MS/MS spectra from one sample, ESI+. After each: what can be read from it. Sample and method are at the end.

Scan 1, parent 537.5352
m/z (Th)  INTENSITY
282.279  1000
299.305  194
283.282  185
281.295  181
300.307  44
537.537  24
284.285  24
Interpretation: Tentatively N-[2-(hexadecanoylamino)ethyl]hexadecanamide, CCCCCCCCCCCCCCCC(=O)NCCNC(=O)CCCCCCCCCCCCCCC or a related isomer (C34H68N2O2, [M+H]+). Likely class: Fatty Acyls. Estimated probability 0.68. Elutes at 11.3 min.
Possible structures for C34H68N2O2 [M+H]+ (probability): N-[2-(hexadecanoylamino)ethyl]hexadecanamide, CCCCCCCCCCCCCCCC(=O)NCCNC(=O)CCCCCCCCCCCCCCC: 68%; other: 32%
Peak formulas, by exact mass: 537.537 = precursor; 299.305 = C18H39N2O+; 282.279 = C18H36NO+; 281.295 = C18H37N2+

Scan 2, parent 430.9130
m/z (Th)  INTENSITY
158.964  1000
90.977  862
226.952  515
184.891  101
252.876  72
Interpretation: Likely inorganic or metal-containing ion. Estimated probability 0.80. Elutes at 12.1 min.

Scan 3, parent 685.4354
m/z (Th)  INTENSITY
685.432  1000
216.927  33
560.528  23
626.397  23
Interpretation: Ion formula C42H63NaO4P+; adduct and structure open. Another ion of the same compound would help confirm this. Elutes at 10.8 min.

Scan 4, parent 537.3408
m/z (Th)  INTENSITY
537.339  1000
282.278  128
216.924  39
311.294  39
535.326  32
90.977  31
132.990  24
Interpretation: Ion formula probably C28H50NaO8+. Another ion of the same compound would help confirm this. Elutes at 10.9 min.

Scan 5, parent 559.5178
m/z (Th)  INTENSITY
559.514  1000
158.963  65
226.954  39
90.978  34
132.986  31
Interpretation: Likely inorganic or metal-containing ion. This scan alone may not settle the call. Estimated probability 0.77. Elutes at 11.8 min.

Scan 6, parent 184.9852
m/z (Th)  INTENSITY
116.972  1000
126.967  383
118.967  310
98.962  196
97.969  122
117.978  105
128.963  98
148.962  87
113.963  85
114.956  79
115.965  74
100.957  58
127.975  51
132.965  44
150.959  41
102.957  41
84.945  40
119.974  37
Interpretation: Likely inorganic or metal-containing ion. Estimated probability 0.80. Elutes at 12.2 min.

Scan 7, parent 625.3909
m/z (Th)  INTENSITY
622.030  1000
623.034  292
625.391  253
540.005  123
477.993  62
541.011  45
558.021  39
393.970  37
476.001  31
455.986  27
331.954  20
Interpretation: Ion formula C32H58NaO10+; adduct and structure open. Another ion of the same compound would help confirm this. Some main peaks are unassigned, so the spectrum may be mixed. Elutes at 12.1 min.

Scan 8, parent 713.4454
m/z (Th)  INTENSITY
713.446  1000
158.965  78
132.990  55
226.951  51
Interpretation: Ion formula probably C36H66NaO12+. Another ion of the same compound would help confirm this. Elutes at 11.6 min.

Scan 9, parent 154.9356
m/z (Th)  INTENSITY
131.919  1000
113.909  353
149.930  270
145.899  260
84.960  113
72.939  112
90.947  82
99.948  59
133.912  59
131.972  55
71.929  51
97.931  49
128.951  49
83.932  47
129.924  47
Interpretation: Likely inorganic or metal-containing ion. Estimated probability 0.80. Elutes at 12.3 min.

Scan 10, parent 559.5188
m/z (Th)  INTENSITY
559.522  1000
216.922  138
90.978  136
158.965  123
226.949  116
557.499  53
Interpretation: Likely inorganic or metal-containing ion. Estimated probability 0.80. Elutes at 11.1 min.

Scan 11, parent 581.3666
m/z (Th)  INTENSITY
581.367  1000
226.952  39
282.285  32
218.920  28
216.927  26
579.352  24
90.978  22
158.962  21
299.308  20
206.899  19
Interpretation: Ion formula probably C30H54NaO9+. Another ion of the same compound would help confirm this. Elutes at 11.3 min.

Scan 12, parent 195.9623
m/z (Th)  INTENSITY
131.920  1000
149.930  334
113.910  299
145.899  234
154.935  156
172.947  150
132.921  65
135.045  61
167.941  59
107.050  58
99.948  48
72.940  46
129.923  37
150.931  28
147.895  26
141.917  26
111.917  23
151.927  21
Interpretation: Likely inorganic or metal-containing ion. Estimated probability 0.80. Elutes at 12.3 min.

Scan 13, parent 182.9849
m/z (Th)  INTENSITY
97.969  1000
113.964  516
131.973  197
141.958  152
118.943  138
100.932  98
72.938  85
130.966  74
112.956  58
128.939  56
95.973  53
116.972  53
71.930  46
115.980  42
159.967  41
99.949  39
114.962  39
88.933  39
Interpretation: Likely inorganic or metal-containing ion. Estimated probability 0.80. Elutes at 12.3 min.

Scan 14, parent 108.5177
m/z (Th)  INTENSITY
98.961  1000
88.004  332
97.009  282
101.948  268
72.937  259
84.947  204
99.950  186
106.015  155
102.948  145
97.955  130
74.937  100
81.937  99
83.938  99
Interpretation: Likely inorganic or metal-containing ion. Estimated probability 0.80. Elutes at 12.2 min.

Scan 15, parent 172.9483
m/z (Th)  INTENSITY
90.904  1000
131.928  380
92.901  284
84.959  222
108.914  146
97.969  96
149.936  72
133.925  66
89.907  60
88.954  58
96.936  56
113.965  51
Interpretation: Likely inorganic or metal-containing ion. Estimated probability 0.80. Elutes at 12.3 min.

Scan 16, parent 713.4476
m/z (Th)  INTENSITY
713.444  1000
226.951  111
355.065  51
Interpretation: Ion formula probably C36H66NaO12+. Another ion of the same compound would help confirm this. Elutes at 11.4 min.

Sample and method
Acquired on: maXis
Run type: blank
Method: C18 RP-UHPLC, Bruker maXis Impact
Title: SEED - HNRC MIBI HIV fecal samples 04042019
